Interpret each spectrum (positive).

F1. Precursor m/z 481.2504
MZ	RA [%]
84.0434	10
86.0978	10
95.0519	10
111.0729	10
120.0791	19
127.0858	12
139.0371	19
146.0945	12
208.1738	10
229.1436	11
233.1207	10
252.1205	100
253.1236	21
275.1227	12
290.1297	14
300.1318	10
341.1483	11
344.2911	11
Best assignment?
By mass alone: 86.0978 C5H12N+. Formula: undetermined. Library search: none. tR 3.4 min.

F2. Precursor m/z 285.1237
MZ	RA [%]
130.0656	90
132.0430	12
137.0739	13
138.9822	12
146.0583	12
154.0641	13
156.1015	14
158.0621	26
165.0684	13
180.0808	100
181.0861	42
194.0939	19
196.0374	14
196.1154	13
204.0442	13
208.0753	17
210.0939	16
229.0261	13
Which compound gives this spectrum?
C16H17N2O3+; most likely C16H16N2O3 as [M+H]+. No structure assigned. Estimated probability 0.83. tR 3.7 min.
Annotated peaks: 130.0656 = C9H8N+; 154.0641 = C11H8N+; 180.0808 = C13H10N+; 208.0753 = C14H10NO+

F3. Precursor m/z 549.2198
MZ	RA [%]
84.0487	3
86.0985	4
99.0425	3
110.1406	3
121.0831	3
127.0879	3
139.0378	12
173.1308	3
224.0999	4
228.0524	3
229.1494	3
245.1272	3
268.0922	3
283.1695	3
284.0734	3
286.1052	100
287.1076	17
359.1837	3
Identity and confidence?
Tentative composition C28H34N2NaO8+. Another ion of the same compound would help confirm this. Estimated probability 0.50. tR 3.8 min.

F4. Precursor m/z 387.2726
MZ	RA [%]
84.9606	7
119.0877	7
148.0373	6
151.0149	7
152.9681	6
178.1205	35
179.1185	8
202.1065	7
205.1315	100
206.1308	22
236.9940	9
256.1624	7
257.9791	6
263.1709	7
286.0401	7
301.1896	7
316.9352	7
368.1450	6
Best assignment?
Composition C20H36N4NaO2+; not identified further. A better scan would help confirm this. Estimated probability 0.95. tR 3.9 min.
Annotated peaks: 148.0373 = C6H7NNaO2+; 178.1205 = C9H17NNaO+; 179.1185 = C10H15N2O+; 205.1315 = C10H18N2NaO+; 263.1709 = C13H24N2NaO2+; 301.1896 = C16H26N2NaO2+

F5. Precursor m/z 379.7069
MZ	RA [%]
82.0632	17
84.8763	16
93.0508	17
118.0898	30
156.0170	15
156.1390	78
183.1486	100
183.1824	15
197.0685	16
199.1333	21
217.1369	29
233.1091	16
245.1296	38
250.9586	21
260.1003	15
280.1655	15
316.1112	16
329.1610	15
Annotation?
Formula: undetermined. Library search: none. tR 3.9 min.

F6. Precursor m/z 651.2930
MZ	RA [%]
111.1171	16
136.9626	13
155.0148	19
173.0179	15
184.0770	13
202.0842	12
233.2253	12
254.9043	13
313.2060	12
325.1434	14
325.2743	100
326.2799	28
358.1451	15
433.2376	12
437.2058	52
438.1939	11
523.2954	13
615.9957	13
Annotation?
By mass alone: 111.1171 C8H15+. Formula: undetermined. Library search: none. tR 6.2 min.

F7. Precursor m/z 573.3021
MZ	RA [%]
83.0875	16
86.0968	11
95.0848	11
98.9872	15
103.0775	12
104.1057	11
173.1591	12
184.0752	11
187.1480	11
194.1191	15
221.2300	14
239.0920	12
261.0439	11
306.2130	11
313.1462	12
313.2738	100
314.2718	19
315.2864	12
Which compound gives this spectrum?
By mass alone: 104.1057 C5H14NO+, 86.0968 C5H12N+. Formula: undetermined. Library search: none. tR 6.3 min.

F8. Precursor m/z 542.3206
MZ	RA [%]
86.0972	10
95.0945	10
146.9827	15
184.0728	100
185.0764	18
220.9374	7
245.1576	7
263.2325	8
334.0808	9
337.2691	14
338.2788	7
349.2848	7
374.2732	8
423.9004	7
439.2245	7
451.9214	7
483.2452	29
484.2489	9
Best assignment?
Tentatively the lipid LPC 20:5 (C28H48NO7P, [M+H]+). Estimated probability 0.58. tR 6.4 min.
Annotated peaks: 86.0972 = C5H12N+; 184.0728 = C5H15NO4P+; 349.2848 = C19H42O3P+; 439.2245 = C23H36O6P+

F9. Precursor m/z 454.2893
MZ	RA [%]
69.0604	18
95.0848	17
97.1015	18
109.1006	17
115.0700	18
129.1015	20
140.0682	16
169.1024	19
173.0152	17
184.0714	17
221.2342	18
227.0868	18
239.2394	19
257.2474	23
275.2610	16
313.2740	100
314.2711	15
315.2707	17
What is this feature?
Composition C21H45NO7P+; not identified further. Likely class: Glycerophospholipids. A better scan would help confirm this. Estimated probability 0.93. tR 6.6 min.
Annotated peaks: 95.0848 = C7H11+; 97.1015 = C7H13+; 109.1006 = C8H13+; 169.1024 = C13H13+; 257.2474 = C16H33O2+; 313.2740 = C19H37O3+; 314.2711 = C18H36NO3+

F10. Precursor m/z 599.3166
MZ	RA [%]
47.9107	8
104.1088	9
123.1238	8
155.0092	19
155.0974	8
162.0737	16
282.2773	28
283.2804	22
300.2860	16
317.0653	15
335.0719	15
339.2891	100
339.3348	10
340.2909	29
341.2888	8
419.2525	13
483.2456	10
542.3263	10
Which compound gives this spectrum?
Tentatively the lipid LPI 18:1 (C27H51O12P, [M+H]+). A better scan would help confirm this. Estimated probability 0.70. tR 6.6 min.
Annotated peaks: 155.0092 = C3H8O5P+; 335.0719 = C9H20O11P+; 339.2891 = C21H39O3+; 419.2525 = C21H40O6P+

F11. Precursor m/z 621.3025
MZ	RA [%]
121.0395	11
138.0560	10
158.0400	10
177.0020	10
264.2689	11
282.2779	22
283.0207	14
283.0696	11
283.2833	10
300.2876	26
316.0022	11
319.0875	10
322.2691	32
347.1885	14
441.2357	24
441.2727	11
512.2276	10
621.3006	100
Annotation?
Tentative composition C27H51NaO12P+. Another ion of the same compound would help confirm this. tR 6.6 min.

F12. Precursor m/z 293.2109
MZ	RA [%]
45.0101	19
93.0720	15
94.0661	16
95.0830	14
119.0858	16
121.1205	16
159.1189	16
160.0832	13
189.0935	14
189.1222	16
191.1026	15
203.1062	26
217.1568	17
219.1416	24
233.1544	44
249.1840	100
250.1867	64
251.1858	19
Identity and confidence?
Tentative composition C18H29O3+. Some main peaks are unassigned, so the spectrum may be mixed. tR 6.6 min.

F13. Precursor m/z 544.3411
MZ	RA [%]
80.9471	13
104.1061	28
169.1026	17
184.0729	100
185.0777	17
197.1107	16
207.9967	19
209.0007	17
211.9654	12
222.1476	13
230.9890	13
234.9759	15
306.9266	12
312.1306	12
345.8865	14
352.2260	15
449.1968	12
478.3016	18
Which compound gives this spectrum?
Tentative composition C28H51NO7P+. Estimated probability 0.84. tR 6.7 min.
Annotated peaks: 104.1061 = C5H14NO+; 169.1026 = C13H13+; 184.0729 = C5H15NO4P+; 209.0007 = C9H6O4P+; 222.1476 = C13H20NO2+; 352.2260 = C16H35NO5P+

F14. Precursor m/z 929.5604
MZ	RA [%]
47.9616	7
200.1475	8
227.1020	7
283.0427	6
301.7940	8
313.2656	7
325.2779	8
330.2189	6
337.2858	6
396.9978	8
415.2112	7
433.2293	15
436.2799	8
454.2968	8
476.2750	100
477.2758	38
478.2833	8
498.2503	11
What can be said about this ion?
Tentative composition C42H88N2NaO14P2+. Another ion of the same compound would help confirm this. Estimated probability 0.78. tR 6.7 min.

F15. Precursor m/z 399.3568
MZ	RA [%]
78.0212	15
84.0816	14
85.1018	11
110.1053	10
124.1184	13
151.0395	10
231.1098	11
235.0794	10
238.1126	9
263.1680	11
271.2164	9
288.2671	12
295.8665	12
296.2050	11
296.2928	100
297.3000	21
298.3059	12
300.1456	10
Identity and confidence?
[M+H]+ of C23H46N2O3; probably pendecamaine, CCCCCCCCCCCCCCCC(=O)NCCC[N+](C)(C)CC(=O)[O-] or a near isomer. A better scan would help confirm this. Estimated probability 0.76. tR 6.7 min.
Annotated peaks: 84.0816 = C5H10N+; 85.1018 = C6H13+; 288.2671 = C20H34N+; 296.2928 = C19H38NO+
Possible structures for C23H46N2O3 [M+H]+ (probability): pendecamaine, CCCCCCCCCCCCCCCC(=O)NCCC[N+](C)(C)CC(=O)[O-]: 0.76; none of these: 0.24

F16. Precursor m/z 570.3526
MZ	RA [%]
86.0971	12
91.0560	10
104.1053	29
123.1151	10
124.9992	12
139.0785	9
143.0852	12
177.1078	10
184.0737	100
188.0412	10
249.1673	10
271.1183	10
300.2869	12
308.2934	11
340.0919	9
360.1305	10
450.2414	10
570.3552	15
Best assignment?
Tentative composition C30H53NO7P+. Estimated probability 0.63. tR 6.8 min.
Annotated peaks: 86.0971 = C5H12N+; 124.9992 = C2H6O4P+; 143.0852 = C11H11+; 184.0737 = C5H15NO4P+; 308.2934 = C20H38NO+; 570.3552 = precursor

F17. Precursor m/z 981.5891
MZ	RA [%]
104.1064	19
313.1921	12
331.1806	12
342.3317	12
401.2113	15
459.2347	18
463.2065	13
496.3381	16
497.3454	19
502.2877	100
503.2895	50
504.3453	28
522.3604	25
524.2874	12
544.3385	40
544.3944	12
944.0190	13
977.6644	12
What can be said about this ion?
Tentatively the lipid LPE 18:1 (C23H46NO7P, [2M+Na]+). Another ion of the same compound would help confirm this. Estimated probability 0.56. tR 6.9 min.
Annotated peaks: 104.1064 = C5H14NO+

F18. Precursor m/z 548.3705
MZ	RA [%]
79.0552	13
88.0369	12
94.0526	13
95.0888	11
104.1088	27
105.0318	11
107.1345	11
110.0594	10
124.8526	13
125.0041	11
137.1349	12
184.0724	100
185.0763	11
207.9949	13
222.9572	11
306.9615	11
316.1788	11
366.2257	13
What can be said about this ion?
Likely the lipid LPC 20:2 (C28H54NO7P, [M+H]+). tR 7.1 min.

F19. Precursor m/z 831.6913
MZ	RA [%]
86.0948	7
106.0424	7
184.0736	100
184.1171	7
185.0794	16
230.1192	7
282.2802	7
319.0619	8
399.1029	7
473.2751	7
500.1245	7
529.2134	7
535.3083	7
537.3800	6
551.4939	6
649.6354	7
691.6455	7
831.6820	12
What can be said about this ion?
Tentative composition C47H96N2O7P+. Estimated probability 0.58. tR 7.5 min.
Annotated peaks: 184.0736 = C5H15NO4P+; 230.1192 = C14H16NO2+; 282.2802 = C18H36NO+; 649.6354 = C45H81N2+; 691.6455 = C40H88N2O4P+

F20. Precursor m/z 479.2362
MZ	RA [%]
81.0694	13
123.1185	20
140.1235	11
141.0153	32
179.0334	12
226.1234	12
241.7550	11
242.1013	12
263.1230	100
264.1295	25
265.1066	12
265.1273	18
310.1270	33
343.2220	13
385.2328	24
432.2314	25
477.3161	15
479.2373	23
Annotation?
C22H36N2NaO8+; most likely C22H36N2O8 as [M+Na]+. No structure assigned. A better scan would help confirm this. Estimated probability 0.86. tR 7.7 min.
Annotated peaks: 81.0694 = C6H9+; 179.0334 = C9H7O4+; 226.1234 = C15H16NO+; 265.1273 = C11H21O7+; 479.2373 = precursor

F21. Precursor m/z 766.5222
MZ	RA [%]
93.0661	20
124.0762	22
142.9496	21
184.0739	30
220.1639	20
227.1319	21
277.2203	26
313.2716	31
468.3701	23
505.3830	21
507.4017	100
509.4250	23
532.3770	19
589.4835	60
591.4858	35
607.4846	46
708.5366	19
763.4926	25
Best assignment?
Formula: undetermined. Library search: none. tR 7.8 min.

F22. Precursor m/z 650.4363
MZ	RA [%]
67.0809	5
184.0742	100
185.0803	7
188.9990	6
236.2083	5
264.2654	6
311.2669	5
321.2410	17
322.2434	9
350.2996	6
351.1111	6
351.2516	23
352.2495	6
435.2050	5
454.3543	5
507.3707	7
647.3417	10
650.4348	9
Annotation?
C33H65NO9P+; most likely C33H64NO9P as [M+H]+. No structure assigned. A better scan would help confirm this. Estimated probability 0.73. tR 7.8 min.
Annotated peaks: 321.2410 = C20H33O3+; 351.2516 = C21H35O4+; 352.2495 = C20H34NO4+; 454.3543 = C26H48NO5+; 507.3707 = C30H51O6+; 650.4348 = precursor

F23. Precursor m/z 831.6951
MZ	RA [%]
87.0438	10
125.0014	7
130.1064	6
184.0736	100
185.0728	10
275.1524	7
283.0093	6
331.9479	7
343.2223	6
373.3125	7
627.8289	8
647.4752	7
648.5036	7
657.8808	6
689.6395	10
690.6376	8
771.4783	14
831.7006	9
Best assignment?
C47H96N2O7P+; most likely C47H95N2O7P as [M+H]+. No structure assigned. Estimated probability 0.75. tR 7.9 min.
Annotated peaks: 87.0438 = C4H7O2+; 184.0736 = C5H15NO4P+; 373.3125 = C25H41O2+; 647.4752 = C34H68N2O7P+; 690.6376 = C44H84NO4+; 831.7006 = precursor

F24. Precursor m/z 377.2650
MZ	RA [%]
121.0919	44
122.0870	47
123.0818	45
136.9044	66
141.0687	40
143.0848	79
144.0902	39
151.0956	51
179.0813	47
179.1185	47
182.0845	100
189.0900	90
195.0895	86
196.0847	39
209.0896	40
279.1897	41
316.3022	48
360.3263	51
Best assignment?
By mass alone: 123.0818 C8H11O+. Formula candidates: C18H37N2O6+ (67% of fragment height). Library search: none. tR 8.0 min.

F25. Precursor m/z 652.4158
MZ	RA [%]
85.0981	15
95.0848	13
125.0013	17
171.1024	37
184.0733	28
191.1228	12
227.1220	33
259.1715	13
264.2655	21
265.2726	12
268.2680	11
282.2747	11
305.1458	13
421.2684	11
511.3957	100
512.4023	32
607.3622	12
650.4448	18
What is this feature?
Tentative composition C32H63NO10P+. The call may need more than this one scan. Estimated probability 0.69. tR 8.0 min.
Annotated peaks: 95.0848 = C7H11+; 171.1024 = C9H15O3+; 184.0733 = C5H15NO4P+; 259.1715 = C17H23O2+; 421.2684 = C21H42O6P+; 511.3957 = C30H55O6+; 607.3622 = C30H56O10P+

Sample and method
Source given for the study: Homo sapiens
Mass spectrometer: maXis
Preparation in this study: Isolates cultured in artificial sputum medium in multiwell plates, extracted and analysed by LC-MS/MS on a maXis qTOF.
Material: culture
Medium: artificial sputum medium
Title: CF Strains ASM Media
Repository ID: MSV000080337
